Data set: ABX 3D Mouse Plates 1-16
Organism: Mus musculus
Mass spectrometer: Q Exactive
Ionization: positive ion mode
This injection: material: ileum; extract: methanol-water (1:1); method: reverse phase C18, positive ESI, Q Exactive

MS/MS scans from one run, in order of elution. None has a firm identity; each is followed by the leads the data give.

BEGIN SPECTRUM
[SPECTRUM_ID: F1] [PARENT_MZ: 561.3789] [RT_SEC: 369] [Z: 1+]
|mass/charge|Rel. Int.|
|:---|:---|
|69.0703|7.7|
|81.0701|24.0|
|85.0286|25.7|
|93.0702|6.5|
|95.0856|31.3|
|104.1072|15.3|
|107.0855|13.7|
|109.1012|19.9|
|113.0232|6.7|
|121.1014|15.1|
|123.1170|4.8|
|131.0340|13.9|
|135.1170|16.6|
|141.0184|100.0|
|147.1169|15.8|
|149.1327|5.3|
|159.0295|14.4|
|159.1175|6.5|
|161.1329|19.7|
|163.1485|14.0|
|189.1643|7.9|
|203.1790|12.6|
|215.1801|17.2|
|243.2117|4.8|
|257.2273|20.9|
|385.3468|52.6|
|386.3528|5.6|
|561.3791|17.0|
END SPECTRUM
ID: Tentative composition C33H53O7+. Estimated probability 0.65.
Peak formulas, by exact mass: m/z 561.3791 C33H53O7+ precursor; m/z 385.3468 C27H45O+ loss of C6H8O6; m/z 257.2273 C19H29+; m/z 243.2117 C18H27+; m/z 215.1801 C16H23+; m/z 203.1790 C15H23+; m/z 189.1643 C14H21+; m/z 163.1485 C12H19+; m/z 161.1329 C12H17+; m/z 159.1175 C12H15+; m/z 159.0295 C6H7O5+; m/z 149.1327 C11H17+; m/z 147.1169 C11H15+; m/z 141.0184 C6H5O4+; m/z 135.1170 C10H15+; m/z 131.0340 C5H7O4+; m/z 123.1170 C9H15+; m/z 121.1014 C9H13+; m/z 113.0232 C5H5O3+; m/z 109.1012 C8H13+; m/z 107.0855 C8H11+; m/z 95.0856 C7H11+; m/z 93.0702 C7H9+; m/z 85.0286 C4H5O2+; m/z 81.0701 C6H9+; m/z 69.0703 C5H9+

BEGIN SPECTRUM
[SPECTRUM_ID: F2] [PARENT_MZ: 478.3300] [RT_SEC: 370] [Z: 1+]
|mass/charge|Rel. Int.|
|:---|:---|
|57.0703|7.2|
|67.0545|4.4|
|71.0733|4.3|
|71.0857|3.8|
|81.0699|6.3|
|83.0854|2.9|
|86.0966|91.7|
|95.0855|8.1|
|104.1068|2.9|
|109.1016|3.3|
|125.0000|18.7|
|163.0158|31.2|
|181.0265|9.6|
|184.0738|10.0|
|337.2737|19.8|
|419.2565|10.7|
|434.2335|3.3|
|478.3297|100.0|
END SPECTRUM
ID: Likely the lipid LPC 16:0 (C24H50NO7P, [M+H-H2O]+). Estimated probability 0.80.
Peak formulas, by exact mass: m/z 478.3297 C24H49NO6P+ precursor; m/z 419.2565 C21H40O6P+ loss of C3H9N; m/z 337.2737 C21H37O3+ loss of C3H12NO3P; m/z 184.0738 C5H15NO4P+; m/z 181.0265 C5H10O5P+; m/z 163.0158 C5H8O4P+; m/z 125.0000 C2H6O4P+; m/z 95.0855 C7H11+; m/z 86.0966 C5H12N+; m/z 81.0699 C6H9+; m/z 71.0857 C5H11+; m/z 67.0545 C5H7+; m/z 57.0703 C4H9+

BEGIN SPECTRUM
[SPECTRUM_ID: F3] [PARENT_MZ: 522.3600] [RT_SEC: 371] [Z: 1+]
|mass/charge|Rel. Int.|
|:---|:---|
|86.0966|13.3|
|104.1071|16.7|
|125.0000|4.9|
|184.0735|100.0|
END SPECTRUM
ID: Low-mass fragments fit 104.1071 C5H14NO+, 86.0966 C5H12N+. Formula: undetermined. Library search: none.

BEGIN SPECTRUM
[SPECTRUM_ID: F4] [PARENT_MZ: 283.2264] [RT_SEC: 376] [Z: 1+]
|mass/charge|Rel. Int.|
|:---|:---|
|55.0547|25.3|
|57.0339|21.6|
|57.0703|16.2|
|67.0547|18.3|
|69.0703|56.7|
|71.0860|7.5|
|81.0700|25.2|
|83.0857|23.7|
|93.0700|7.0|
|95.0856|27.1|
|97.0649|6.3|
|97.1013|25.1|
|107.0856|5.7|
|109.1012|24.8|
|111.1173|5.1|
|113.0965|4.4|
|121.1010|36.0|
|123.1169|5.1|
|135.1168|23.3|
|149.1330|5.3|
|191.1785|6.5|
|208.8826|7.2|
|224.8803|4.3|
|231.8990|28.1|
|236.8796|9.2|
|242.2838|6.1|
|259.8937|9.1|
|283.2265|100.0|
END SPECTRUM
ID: A weak lead: MG 14:1, C17H32O4, [M+H-H2O]+. Estimated probability 0.62.
Peak formulas, by exact mass: m/z 283.2265 C17H31O3+ precursor; m/z 149.1330 C11H17+ loss of C6H14O3; m/z 135.1168 C10H15+ loss of C7H16O3; m/z 123.1169 C9H15+ loss of C8H16O3; m/z 121.1010 C9H13+ loss of C8H18O3; m/z 113.0965 C7H13O+ loss of C10H18O2; m/z 111.1173 C8H15+ loss of C9H16O3; m/z 109.1012 C8H13+ loss of C9H18O3; m/z 107.0856 C8H11+ loss of C9H20O3; m/z 97.1013 C7H13+ loss of C10H18O3; m/z 97.0649 C6H9O+ loss of C11H22O2; m/z 95.0856 C7H11+ loss of C10H20O3; m/z 93.0700 C7H9+ loss of C10H22O3; m/z 83.0857 C6H11+; m/z 81.0700 C6H9+; m/z 71.0860 C5H11+; m/z 69.0703 C5H9+; m/z 67.0547 C5H7+; m/z 57.0703 C4H9+; m/z 57.0339 C3H5O+; m/z 55.0547 C4H7+

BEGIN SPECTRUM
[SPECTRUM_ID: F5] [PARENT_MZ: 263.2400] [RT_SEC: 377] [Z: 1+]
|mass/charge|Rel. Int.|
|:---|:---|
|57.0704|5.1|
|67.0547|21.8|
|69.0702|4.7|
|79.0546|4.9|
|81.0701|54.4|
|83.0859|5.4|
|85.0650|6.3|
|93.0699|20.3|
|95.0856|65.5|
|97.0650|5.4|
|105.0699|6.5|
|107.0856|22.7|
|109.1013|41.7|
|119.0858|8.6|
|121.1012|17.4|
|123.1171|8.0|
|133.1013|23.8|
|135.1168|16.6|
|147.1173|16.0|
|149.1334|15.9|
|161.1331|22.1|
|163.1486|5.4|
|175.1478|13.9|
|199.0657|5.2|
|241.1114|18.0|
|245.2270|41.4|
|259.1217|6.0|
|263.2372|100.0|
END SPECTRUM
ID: Low-mass fragments fit 57.0704 C4H9+. Formula: undetermined. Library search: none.

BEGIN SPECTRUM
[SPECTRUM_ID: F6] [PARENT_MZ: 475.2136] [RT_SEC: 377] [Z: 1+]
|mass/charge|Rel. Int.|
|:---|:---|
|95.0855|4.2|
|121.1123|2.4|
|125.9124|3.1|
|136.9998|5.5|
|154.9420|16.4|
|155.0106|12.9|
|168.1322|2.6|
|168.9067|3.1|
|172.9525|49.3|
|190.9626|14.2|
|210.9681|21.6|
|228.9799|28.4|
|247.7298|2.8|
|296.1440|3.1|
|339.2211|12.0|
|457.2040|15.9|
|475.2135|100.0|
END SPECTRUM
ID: Mass differences fit H2O to 457.2040. Low-mass fragments fit 95.0855 C7H11+. Formula: undetermined. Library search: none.

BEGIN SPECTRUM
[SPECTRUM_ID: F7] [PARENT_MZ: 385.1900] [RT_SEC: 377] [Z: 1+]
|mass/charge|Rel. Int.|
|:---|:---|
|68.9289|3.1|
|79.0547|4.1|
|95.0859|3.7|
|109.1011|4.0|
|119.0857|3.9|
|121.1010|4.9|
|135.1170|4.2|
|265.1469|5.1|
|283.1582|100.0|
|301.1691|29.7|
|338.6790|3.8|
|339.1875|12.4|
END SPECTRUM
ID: Tentative formulas, best first: C25H25N2O2+ 0.39; C17H29N4O4S+ 0.19. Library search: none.

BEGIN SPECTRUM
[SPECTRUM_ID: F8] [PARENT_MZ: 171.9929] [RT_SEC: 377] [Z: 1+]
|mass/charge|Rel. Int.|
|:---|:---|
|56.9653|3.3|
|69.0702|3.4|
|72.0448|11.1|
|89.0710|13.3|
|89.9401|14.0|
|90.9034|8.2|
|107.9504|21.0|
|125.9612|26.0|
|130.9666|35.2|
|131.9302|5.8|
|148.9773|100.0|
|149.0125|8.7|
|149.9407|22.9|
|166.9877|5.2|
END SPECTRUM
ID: Likely inorganic or metal-containing ion. Estimated probability 0.80.

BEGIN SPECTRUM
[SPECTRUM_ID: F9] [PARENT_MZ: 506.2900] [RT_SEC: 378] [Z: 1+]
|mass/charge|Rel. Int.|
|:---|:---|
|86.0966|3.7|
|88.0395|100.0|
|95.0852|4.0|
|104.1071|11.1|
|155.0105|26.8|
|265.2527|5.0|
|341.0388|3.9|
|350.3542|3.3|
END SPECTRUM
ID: Low-mass fragments fit 104.1071 C5H14NO+, 88.0395 C3H6NO2+. Formula: undetermined. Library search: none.

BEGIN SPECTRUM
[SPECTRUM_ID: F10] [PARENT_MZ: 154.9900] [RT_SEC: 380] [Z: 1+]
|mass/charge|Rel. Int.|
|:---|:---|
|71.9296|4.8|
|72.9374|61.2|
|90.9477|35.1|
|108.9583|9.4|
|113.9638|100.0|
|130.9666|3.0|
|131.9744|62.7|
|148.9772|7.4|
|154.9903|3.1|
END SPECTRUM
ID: Likely inorganic or metal-containing ion. Estimated probability 0.80.

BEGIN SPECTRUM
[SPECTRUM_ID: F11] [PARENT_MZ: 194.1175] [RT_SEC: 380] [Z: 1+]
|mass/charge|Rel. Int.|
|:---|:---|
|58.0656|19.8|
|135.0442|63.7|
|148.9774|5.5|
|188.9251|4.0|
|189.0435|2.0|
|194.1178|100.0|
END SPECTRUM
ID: Tentatively (4-carboxyphenyl)methyl-trimethylazanium, C[N+](C)(C)Cc1ccc(C(=O)O)cc1 (C11H16NO2, [M]+). Estimated probability 0.57.
Peak formulas, by exact mass: m/z 194.1178 C11H16NO2+ precursor; m/z 135.0442 C8H7O2+ loss of C3H9N; m/z 58.0656 C3H8N+ loss of C8H8O2
Possible structures for C11H16NO2 [M]+ (probability): (4-carboxyphenyl)methyl-trimethylazanium, C[N+](C)(C)Cc1ccc(C(=O)O)cc1: 0.57; (3-carboxyphenyl)methyl-trimethylazanium, C[N+](C)(C)Cc1cccc(C(=O)O)c1: 0.06; not listed: 0.37

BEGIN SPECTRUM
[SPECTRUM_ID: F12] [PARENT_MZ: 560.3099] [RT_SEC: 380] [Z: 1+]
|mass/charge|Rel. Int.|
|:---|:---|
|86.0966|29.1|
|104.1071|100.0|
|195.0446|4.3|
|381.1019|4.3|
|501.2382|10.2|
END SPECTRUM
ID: Likely the lipid LPC 18:1 (C26H52NO7P, [M+K]+). Estimated probability 0.89.
Peak formulas, by exact mass: m/z 501.2382 C23H43KO7P+ loss of C3H9N; m/z 104.1071 C5H14NO+; m/z 86.0966 C5H12N+

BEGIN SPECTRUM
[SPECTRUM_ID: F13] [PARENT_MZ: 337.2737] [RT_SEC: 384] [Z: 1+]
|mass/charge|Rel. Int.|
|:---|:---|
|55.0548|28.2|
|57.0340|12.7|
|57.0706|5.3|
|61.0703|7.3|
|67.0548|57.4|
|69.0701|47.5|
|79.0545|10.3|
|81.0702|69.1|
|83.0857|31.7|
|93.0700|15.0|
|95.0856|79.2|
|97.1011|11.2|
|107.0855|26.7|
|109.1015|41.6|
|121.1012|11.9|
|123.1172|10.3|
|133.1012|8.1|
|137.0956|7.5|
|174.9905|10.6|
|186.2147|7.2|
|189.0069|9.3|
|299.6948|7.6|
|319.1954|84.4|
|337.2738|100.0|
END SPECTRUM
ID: Composition C21H37O3+; not identified further. Estimated probability 1.00.
Peak formulas, by exact mass: m/z 337.2738 C21H37O3+ precursor; m/z 137.0956 C9H13O+; m/z 133.1012 C10H13+; m/z 123.1172 C9H15+; m/z 121.1012 C9H13+; m/z 109.1015 C8H13+; m/z 107.0855 C8H11+; m/z 97.1011 C7H13+; m/z 95.0856 C7H11+; m/z 93.0700 C7H9+; m/z 83.0857 C6H11+; m/z 81.0702 C6H9+; m/z 79.0545 C6H7+; m/z 69.0701 C5H9+; m/z 67.0548 C5H7+; m/z 57.0706 C4H9+; m/z 57.0340 C3H5O+; m/z 55.0548 C4H7+

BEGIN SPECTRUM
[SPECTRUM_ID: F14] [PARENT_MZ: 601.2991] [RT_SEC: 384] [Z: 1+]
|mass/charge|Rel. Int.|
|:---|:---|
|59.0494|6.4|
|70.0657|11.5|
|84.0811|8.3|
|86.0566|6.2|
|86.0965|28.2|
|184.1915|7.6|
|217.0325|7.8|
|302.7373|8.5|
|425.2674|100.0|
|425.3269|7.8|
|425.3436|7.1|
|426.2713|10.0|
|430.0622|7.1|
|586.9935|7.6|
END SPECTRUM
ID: Mass differences fit C6H8O6 to 425.2674. Low-mass fragments fit 86.0965 C5H12N+, 84.0811 C5H10N+, 70.0657 C4H8N+, 59.0494 C3H7O+. Formula: undetermined. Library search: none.

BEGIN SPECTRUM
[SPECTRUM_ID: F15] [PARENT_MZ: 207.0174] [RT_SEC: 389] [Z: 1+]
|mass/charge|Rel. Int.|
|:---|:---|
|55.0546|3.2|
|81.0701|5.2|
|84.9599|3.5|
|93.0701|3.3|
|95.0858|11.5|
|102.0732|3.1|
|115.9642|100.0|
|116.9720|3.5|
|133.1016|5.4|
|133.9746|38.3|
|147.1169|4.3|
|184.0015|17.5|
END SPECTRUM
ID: Likely inorganic or metal-containing ion. Estimated probability 0.80.

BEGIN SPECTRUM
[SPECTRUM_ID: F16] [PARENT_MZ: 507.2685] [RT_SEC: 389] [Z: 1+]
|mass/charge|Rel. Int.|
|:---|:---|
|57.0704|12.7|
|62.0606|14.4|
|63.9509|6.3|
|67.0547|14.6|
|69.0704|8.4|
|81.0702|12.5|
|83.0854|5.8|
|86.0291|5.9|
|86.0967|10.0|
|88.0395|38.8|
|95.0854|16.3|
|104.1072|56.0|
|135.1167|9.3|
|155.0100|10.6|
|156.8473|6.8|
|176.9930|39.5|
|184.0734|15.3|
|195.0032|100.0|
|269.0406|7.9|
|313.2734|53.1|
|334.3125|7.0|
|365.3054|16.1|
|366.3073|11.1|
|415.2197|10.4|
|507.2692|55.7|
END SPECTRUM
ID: Low-mass fragments fit 135.1167 C10H15+, 104.1072 C5H14NO+, 95.0854 C7H11+, 88.0395 C3H6NO2+, 86.0967 C5H12N+, 83.0854 C6H11+, 81.0702 C6H9+, 69.0704 C5H9+, 67.0547 C5H7+, 62.0606 C2H8NO+, 57.0704 C4H9+. Formula: undetermined. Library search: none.

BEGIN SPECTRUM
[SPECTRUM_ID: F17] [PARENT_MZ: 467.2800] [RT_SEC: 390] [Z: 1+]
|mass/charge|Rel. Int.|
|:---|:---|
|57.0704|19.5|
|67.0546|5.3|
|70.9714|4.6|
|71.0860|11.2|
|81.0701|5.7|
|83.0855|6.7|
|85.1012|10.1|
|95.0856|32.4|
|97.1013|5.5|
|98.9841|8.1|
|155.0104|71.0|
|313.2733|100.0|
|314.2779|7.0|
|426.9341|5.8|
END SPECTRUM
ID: Tentative composition C22H44O8P+. Estimated probability 0.68.
Peak formulas, by exact mass: m/z 313.2733 C19H37O3+ loss of C3H7O5P; m/z 155.0104 C3H8O5P+; m/z 98.9841 H4O4P+; m/z 97.1013 C7H13+; m/z 95.0856 C7H11+; m/z 85.1012 C6H13+; m/z 83.0855 C6H11+; m/z 81.0701 C6H9+; m/z 71.0860 C5H11+; m/z 67.0546 C5H7+; m/z 57.0704 C4H9+

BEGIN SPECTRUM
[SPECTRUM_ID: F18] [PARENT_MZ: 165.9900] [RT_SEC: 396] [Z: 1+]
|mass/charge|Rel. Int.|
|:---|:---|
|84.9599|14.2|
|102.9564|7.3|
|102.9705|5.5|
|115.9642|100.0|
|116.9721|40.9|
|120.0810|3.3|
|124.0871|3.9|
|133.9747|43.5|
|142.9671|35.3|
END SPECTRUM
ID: Likely inorganic or metal-containing ion. Estimated probability 0.80.

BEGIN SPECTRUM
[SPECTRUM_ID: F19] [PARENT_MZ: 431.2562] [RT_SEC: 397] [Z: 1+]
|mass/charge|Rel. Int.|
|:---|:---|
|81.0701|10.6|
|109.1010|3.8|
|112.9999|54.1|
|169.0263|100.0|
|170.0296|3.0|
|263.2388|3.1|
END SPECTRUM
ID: Tentative formulas, best first: C22H40O6P+ 0.71. The first would be C22H39O6P as [M+H]+. Assuming C22H40O6P+: peaks explained: 169.0263 C4H10O5P+, 112.9999 CH6O4P+, 81.0701 C6H9+. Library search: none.
